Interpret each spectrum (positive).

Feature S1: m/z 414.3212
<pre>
(81.0706,66) "C6H9+"
(85.1017,189) "C6H13+"
(89.0603,584)
(91.0546,46) "C7H7+"
(93.0704,138) "C7H9+"
(95.0495,51) "C6H7O+"
(95.0862,65) "C7H11+"
(99.0444,53) "C5H7O2+"
(107.0859,47) "C8H11+"
(109.1017,49) "C8H13+"
(121.0650,879) "C8H9O+"
(133.0861,266)
(147.0804,99) "C10H11O+"
(149.0960,44) "C10H13O+"
(165.0910,483) "C10H13O2+"
(177.1125,61)
(183.1015,61) "C10H15O3+"
(209.1170,140) "C12H17O3+"
(271.1539,999) "C14H23O5+"
(291.2320,85)
(396.4201,76)
(397.2938,123)
</pre>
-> Ion C23H44NO5+, likely [M+NH4]+ of C23H40O5; structure open. Elutes at 640 s.
Structure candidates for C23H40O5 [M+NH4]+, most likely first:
0.30 CCCCCCC(C)(C)c1ccc(OCCOCCOCCOCCO)cc1
0.70 other

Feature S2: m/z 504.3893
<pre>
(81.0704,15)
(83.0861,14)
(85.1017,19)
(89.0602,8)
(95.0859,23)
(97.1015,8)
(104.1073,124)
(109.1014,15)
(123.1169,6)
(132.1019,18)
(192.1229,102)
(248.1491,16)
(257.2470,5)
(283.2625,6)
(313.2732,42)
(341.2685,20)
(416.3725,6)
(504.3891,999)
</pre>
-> By mass alone: 132.1019 C6H14NO2+, 123.1169 C9H15+, 109.1014 C8H13+, 104.1073 C5H14NO+, 97.1015 C7H13+, 95.0859 C7H11+, 89.0602 C4H9O2+, 85.1017 C6H13+, 83.0861 C6H11+, 81.0704 C6H9+. Commonly read as 104.1073 (choline), though other structures fit. Elutes at 640 s.

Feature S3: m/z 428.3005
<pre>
(87.0446,543) "C4H7O2+"
(103.0393,267) "C4H7O3+"
(121.0650,175) "C8H9O+"
(133.0650,167) "C9H9O+"
(133.1013,185)
(135.0806,273) "C9H11O+"
(149.0961,156) "C10H13O+"
(157.1010,150) "C12H13+"
(161.0961,279) "C11H13O+"
(165.0909,152) "C10H13O2+"
(175.1119,286) "C12H15O+"
(193.1223,177) "C12H17O2+"
(203.1068,155) "C13H15O2+"
(221.1171,726) "C13H17O3+"
(231.1742,172) "C16H23O+"
(235.1327,301) "C14H19O3+"
(249.1848,724) "C16H25O2+"
(253.1434,301) "C14H21O4+"
(277.1797,999)
(281.2108,281) "C17H29O3+"
(285.1331,151) "C14H21O6+"
(309.2058,520) "C18H29O4+"
</pre>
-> Ion C23H42NO6+, likely [M+NH4]+ of C23H38O6; structure open. Elutes at 634 s.

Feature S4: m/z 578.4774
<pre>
(79.0549,41) "C6H7+"
(81.0705,77) "C6H9+"
(91.0547,48) "C7H7+"
(93.0704,44) "C7H9+"
(95.0860,105) "C7H11+"
(102.0553,46) "C4H8NO2+"
(104.1073,52) "C5H14NO+"
(105.0702,36) "C8H9+"
(107.0859,45) "C8H11+"
(109.1014,63) "C8H13+"
(119.0858,37) "C9H11+"
(121.1013,49)
(123.1170,78) "C9H15+"
(135.1169,51) "C10H15+"
(137.1325,49) "C10H17+"
(149.1325,43) "C11H17+"
(163.1480,52) "C12H19+"
(191.1793,61) "C14H23+"
(524.4461,42) "C35H58NO2+ loss of 3 H2O"
(542.4570,85) "C35H60NO3+ loss of 2 H2O"
(560.4664,171)
(578.4778,999) "precursor"
</pre>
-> Composition C35H64NO5+; not identified further. Elutes at 624 s.

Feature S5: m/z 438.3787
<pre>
(89.0602,500)
(107.0706,49) "C4H11O3+"
(133.0860,296)
(151.0964,52) "C6H15O4+"
(177.1123,57)
(195.1227,821) "C8H19O5+"
(227.2005,999) "C14H27O2+"
</pre>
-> Ion C23H52NO6+, likely [M+NH4]+ of C23H48O6; structure open. Class: Organooxygen compounds. This scan alone may not settle the call. Elutes at 636 s.
Structure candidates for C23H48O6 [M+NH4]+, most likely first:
0.30 2-[2-[2-[2-(2-tridecoxyethoxy)ethoxy]ethoxy]ethoxy]ethanol, CCCCCCCCCCCCCOCCOCCOCCOCCOCCO
0.70 other

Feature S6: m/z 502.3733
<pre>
(81.0705,122) "C6H9+"
(85.1019,192) "C6H13+"
(89.0602,999)
(93.0703,151) "C7H9+"
(95.0861,113) "C7H11+"
(107.0860,129) "C8H11+"
(109.1015,127) "C8H13+"
(121.0650,657) "C8H9O+"
(133.0861,676)
(135.0801,122) "C9H11O+"
(147.0805,168) "C10H11O+"
(149.0960,161) "C10H13O+"
(163.1118,110) "C11H15O+"
(165.0910,495) "C10H13O2+"
(177.1124,155)
(209.1171,117) "C12H17O3+"
(247.2056,191) "C17H27O+"
(291.2315,352)
(359.2057,407)
(484.3937,104)
(485.3471,254) "C27H49O7+ loss of NH3"
(502.3757,583) "precursor"
</pre>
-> [M+NH4]+ of C27H48O7; a weak lead is CCCCCCCCCc1ccc(OCCOCCOCCOCCOCCOCCO)cc1 or something close to it. Class: Benzene and substituted derivatives. Elutes at 639 s.
Structure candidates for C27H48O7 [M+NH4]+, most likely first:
0.21 CCCCCCC(C)(C)c1ccc(OCCOCCOCCOCCOCCOCCO)cc1
0.14 CCCCCCCCCc1ccc(OCCOCCOCCOCCOCCOCCO)cc1
0.65 other

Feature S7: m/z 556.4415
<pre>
(81.0704,33)
(83.0862,40)
(85.1017,180) "C6H13+"
(87.0446,51) "C4H7O2+"
(89.0603,999) "C4H9O2+"
(93.0704,30)
(95.0861,44) "C7H11+"
(97.1018,44) "C7H13+"
(105.0704,36)
(109.1017,32)
(117.0912,67) "C6H13O2+"
(119.0859,41) "C9H11+"
(131.0705,41) "C6H11O3+"
(133.0860,538)
(177.1122,165) "C8H17O4+"
(213.2216,27)
(221.1380,31)
(257.2470,56)
(283.1747,28)
(301.2746,32)
(371.2277,68) "C16H35O9+"
(539.4172,62) "C28H59O9+ loss of NH3"
</pre>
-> [M+NH4]+ of C28H58O9; a weak lead is Octaethylene glycol monododecyl ether, CCCCCCCCCCCCOCCOCCOCCOCCOCCOCCOCCOCCO or something close to it. Class: Organooxygen compounds. Elutes at 647 s.
Structure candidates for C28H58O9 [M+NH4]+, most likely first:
0.57 Octaethylene glycol monododecyl ether, CCCCCCCCCCCCOCCOCCOCCOCCOCCOCCOCCOCCO
0.43 other

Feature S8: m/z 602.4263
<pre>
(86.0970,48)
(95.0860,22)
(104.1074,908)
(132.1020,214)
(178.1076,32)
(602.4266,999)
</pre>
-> By mass alone: 132.1020 C6H14NO2+, 104.1074 C5H14NO+, 86.0970 C5H12N+. Commonly read as 104.1074 (choline), though other structures fit. Tentative formulas, best first: C32H60NO9+ (score 0.77, explains 100%). Elutes at 644 s.

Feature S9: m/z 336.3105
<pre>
(81.0704,42) "C6H9+"
(83.0861,38)
(85.1017,210) "C6H13+"
(89.0602,999)
(95.0860,48) "C7H11+"
(97.1016,44) "C7H13+"
(107.0706,52) "C4H11O3+"
(109.1015,44) "C8H13+"
(111.1171,26)
(130.0864,23)
(133.0860,272)
(151.0965,701) "C6H15O4+"
(257.2475,21)
(301.2897,20)
(319.2830,167)
</pre>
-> [M+NH4]+ of C18H38O4; probably Triethylene Glycol Monododecyl Ether, CCCCCCCCCCCCOCCOCCOCCO or a near isomer. Class: Organooxygen compounds. Elutes at 649 s.
Structure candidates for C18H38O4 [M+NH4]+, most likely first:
0.72 Triethylene Glycol Monododecyl Ether, CCCCCCCCCCCCOCCOCCOCCO
0.06 2-[2-[2-(10-methylundecoxy)ethoxy]ethoxy]ethanol, CC(C)CCCCCCCCCOCCOCCOCCO
0.05 2-[2-[2-(3-methylundecoxy)ethoxy]ethoxy]ethanol, CCCCCCCCC(C)CCOCCOCCOCCO
0.04 2-[2-[2-(9-methylundecoxy)ethoxy]ethoxy]ethanol, CCC(C)CCCCCCCCOCCOCCOCCO
0.03 2-[2-[2-(5-methylundecoxy)ethoxy]ethoxy]ethanol, CCCCCCC(C)CCCCOCCOCCOCCO
0.10 other

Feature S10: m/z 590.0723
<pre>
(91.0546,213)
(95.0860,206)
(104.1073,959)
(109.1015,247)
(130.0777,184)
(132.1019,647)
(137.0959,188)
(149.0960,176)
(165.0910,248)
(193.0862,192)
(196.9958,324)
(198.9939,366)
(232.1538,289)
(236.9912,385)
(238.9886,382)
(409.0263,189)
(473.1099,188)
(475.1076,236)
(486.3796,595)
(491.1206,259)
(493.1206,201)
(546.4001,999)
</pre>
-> By mass alone: 149.0960 C10H13O+, 137.0959 C9H13O+, 132.1019 C6H14NO2+, 109.1015 C8H13+, 104.1073 C5H14NO+, 95.0860 C7H11+, 91.0546 C7H7+. Commonly read as 104.1073 (choline), 91.0546 (benzyl or tropylium), though other structures fit. Elutes at 647 s.

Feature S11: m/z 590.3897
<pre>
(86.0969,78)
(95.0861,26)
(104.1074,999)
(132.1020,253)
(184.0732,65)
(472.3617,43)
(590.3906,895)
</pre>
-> By mass alone: 132.1020 C6H14NO2+, 104.1074 C5H14NO+, 86.0969 C5H12N+. Commonly read as 104.1074 (choline), though other structures fit. Tentative formulas, best first: C30H56NO10+ (score 0.77, explains 92%). Elutes at 632 s.

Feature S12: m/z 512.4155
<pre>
(81.0704,33)
(83.0862,33)
(85.1018,157) "C6H13+"
(87.0446,46) "C4H7O2+"
(89.0602,999) "C4H9O2+"
(93.0703,30)
(95.0860,52) "C7H11+"
(97.1015,58) "C7H13+"
(105.0702,36)
(109.1016,40)
(111.1172,33)
(117.0914,43) "C6H13O2+"
(119.0858,29)
(133.0860,519)
(177.1121,118) "C8H17O4+"
(256.2634,31)
(257.2469,52)
(283.2630,38)
(301.2740,32)
(327.2014,101) "C14H31O8+"
(340.2917,48)
(495.3892,116) "C26H55O8+ loss of NH3"
</pre>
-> [M+NH4]+ of C26H54O8; a weak lead is Dodecylheptaglycol, CCCCCCCCCCCCOCCOCCOCCOCCOCCOCCOCCO or something close to it. Class: Organooxygen compounds. Elutes at 648 s.
Structure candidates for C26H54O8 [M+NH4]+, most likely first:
0.69 Dodecylheptaglycol, CCCCCCCCCCCCOCCOCCOCCOCCOCCOCCOCCO
0.31 other

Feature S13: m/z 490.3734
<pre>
(86.0969,37)
(104.1073,999) "C5H14NO+"
(132.1019,195) "C6H14NO2+"
(490.3732,830) "precursor"
</pre>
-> [M+H]+ of C26H51NO7; probably LDGCC 16:0, CCCCCCCCCCCCCCCC(=O)OCC(O)COC(OCC[N+](C)(C)C)C(=O)[O-] or a near isomer. Elutes at 629 s.
Structure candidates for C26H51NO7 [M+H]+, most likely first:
0.84 LDGCC 16:0, CCCCCCCCCCCCCCCC(=O)OCC(O)COC(OCC[N+](C)(C)C)C(=O)[O-]
0.16 other

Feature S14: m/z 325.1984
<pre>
(81.0705,100) "C6H9+"
(83.0862,47) "C6H11+"
(93.0705,73) "C7H9+"
(95.0859,107) "C7H11+"
(97.0650,36) "C6H9O+"
(97.1016,39) "C7H13+"
(105.0701,31) "C8H9+"
(107.0859,47) "C8H11+"
(109.1014,112) "C8H13+"
(119.0859,52) "C9H11+"
(121.1014,71)
(123.1170,62) "C9H15+"
(135.1169,70) "C10H15+"
(145.1016,31)
(149.0961,31) "C10H13O+"
(209.1170,279)
(237.1119,237)
(269.1357,82) "C12H22NaO5+ loss of C4H8"
(289.2512,49)
(302.0597,35)
(307.2626,146)
(325.1986,999) "precursor"
</pre>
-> Tentative composition C16H30NaO5+. This scan alone may not settle the call. Elutes at 649 s.

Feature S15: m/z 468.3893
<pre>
(81.0704,24)
(83.0861,37)
(85.1017,170) "C6H13+"
(87.0446,35)
(89.0602,999)
(95.0859,30)
(97.1017,44) "C7H13+"
(102.0916,26)
(109.1014,29)
(111.1171,40)
(117.0913,31)
(133.0860,526)
(177.1122,147)
(195.1230,36)
(213.2213,22)
(239.1480,27)
(257.2475,77) "C16H33O2+"
(283.1750,157) "C12H27O7+"
(301.2739,22)
(311.2942,51)
(368.3518,57)
(451.3626,172) "C24H51O7+ loss of NH3"
</pre>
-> Ion C24H54NO7+, likely [M+NH4]+ of C24H50O7; structure open. Class: Organooxygen compounds. Elutes at 648 s.
Structure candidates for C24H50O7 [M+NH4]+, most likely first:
0.38 Hexaethylene glycol monododecyl ether, CCCCCCCCCCCCOCCOCCOCCOCCOCCOCCO
0.05 CCCCCCCCCCC(C)OCCOCCOCCOCCOCCOCCO (in silico)
0.57 other

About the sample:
Source given for the study: environmental samples
MS platform: Q Exactive
Preparation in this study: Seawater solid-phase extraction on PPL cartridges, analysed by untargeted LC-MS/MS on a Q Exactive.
Material: coastal sea water DOM
Extract: PPL solid-phase extraction
Title: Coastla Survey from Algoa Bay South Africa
